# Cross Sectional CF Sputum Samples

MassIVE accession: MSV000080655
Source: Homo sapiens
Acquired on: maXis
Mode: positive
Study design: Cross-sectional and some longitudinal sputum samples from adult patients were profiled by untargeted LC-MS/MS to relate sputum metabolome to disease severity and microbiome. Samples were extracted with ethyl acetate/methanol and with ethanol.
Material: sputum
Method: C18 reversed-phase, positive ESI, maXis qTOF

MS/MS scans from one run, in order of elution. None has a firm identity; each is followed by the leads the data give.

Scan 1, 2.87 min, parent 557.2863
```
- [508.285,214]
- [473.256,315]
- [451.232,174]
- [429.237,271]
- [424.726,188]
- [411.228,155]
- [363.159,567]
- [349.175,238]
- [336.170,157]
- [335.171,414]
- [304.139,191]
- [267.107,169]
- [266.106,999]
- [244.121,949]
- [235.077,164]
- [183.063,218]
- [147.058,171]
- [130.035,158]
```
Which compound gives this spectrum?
Precursor loses C6H10O4 to 411.228.

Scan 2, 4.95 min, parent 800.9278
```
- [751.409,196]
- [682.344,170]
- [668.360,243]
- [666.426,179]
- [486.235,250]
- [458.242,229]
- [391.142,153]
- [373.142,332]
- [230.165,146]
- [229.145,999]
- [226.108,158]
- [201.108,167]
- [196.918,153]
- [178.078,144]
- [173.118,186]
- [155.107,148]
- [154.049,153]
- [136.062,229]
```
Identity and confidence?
Not annotated.

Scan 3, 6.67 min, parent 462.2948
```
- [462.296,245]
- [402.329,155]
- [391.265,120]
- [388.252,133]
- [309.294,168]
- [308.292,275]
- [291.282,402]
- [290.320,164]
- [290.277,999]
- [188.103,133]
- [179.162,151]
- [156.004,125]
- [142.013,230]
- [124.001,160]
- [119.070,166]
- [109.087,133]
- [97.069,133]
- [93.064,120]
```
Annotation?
Not annotated.

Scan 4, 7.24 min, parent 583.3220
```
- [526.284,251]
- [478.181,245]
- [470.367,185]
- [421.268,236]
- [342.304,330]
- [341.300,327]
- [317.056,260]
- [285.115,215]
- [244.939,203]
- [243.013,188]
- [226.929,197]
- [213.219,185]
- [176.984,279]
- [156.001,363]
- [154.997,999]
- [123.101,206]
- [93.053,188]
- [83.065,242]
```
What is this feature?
Ion formula probably C27H52O11P+. This ion alone may not settle the call.

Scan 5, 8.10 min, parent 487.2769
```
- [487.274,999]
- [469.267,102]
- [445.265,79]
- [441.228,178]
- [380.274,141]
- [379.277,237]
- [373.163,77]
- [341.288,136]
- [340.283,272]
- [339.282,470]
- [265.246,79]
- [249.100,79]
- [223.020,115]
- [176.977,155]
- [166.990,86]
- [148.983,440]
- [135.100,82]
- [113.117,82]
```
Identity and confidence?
Precursor loses H2O to 469.267, C2H2O to 445.265.
